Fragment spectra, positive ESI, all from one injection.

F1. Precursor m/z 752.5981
high, over 25%:
81.071 [C6H9+] / 95.086 [C7H11+] / 187.076 [C12H11O2+] / 121.102 [C9H13+] / 109.102 [C8H13+] / 717.561 / 251.107 / 83.086 [C6H11+] / 149.133 [C11H17+] / 135.117 [C10H15+]
Interpretation: Likely formula C51H74O3 ([M+NH4]+, ion C51H78NO3+). Confidence 0.78. Observed at 25.8 min.

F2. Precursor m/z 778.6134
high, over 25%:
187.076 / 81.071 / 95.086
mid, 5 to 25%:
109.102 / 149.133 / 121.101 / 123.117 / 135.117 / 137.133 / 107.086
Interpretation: Low-mass fragments fit 137.133 C10H17+, 135.117 C10H15+, 123.117 C9H15+, 121.101 C9H13+, 109.102 C8H13+, 107.086 C8H11+, 95.086 C7H11+, 81.071 C6H9+. Observed at 25.8 min.

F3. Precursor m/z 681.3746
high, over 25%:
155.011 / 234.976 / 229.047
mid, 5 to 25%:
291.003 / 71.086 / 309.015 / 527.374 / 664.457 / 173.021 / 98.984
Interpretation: Not annotated. Observed at 25.8 min.

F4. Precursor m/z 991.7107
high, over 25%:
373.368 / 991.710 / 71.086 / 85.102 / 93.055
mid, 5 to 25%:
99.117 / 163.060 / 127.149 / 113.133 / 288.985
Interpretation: Low-mass fragments fit 127.149 C9H19+, 113.133 C8H17+, 99.117 C7H15+, 93.055 C3H9O3+, 85.102 C6H13+, 71.086 C5H11+. Observed at 25.8 min.

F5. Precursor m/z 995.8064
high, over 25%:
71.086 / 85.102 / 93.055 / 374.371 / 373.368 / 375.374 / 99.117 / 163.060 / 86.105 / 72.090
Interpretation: Low-mass fragments fit 99.117 C7H15+, 93.055 C3H9O3+, 85.102 C6H13+, 71.086 C5H11+. Observed at 25.8 min.

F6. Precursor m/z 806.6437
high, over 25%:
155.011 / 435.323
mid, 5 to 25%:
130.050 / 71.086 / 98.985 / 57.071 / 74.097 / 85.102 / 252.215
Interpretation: Low-mass fragments fit 130.050 C5H8NO3+, 85.102 C6H13+, 74.097 C4H12N+, 71.086 C5H11+. Observed at 25.8 min.

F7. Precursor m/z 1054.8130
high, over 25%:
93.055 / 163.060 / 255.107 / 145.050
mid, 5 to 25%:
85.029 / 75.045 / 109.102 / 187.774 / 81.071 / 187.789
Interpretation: Low-mass fragments fit 109.102 C8H13+, 93.055 C3H9O3+, 85.029 C4H5O2+, 75.045 C3H7O2+. Observed at 25.9 min.

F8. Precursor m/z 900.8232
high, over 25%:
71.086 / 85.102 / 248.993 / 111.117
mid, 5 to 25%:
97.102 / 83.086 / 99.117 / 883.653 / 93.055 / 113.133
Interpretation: Low-mass fragments fit 113.133 C8H17+, 111.117 C8H15+, 99.117 C7H15+, 97.102 C7H13+, 93.055 C3H9O3+, 85.102 C6H13+, 83.086 C6H11+. Observed at 25.7 min.

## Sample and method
Species: Halapricum desulfurican
Acquired on: Q Exactive
Sample metadata: material: archaeal cells, intact polar lipids; strain: HSR12-1
Dataset: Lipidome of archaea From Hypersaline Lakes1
